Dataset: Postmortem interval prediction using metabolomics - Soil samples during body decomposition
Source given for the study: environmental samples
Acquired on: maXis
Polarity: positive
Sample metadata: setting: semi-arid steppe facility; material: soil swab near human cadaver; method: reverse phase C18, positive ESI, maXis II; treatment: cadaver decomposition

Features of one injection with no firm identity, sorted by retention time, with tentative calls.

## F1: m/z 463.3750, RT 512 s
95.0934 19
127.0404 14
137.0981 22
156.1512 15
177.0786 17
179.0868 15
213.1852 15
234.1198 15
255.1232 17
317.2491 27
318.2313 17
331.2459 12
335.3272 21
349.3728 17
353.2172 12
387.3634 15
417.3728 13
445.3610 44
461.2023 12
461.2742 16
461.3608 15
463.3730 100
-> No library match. Formula: undetermined. Losses from the precursor: CH2O2 to 417.3728.

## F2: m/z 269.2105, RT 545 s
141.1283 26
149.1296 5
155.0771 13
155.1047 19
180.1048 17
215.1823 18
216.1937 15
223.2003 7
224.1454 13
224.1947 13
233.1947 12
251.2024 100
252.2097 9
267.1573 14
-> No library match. Ranked ion formulas (unconfirmed): C16H29O3+, score 0.89. If right, neutral C16H28O3, [M+H]+. If C16H29O3+: assigned ions: 251.2024 C16H27O2+, 155.1047 C9H15O2+, 141.1283 C9H17O+. Losses from the precursor: H2O to 251.2024.

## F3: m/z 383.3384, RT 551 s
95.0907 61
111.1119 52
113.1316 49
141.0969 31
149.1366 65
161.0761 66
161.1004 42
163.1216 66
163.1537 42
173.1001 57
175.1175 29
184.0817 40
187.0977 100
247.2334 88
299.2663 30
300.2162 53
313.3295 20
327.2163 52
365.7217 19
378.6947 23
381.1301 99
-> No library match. Formula: undetermined. Fragments with one fitting formula: 163.1537 C6H19N4O+, 113.1316 C8H17+.
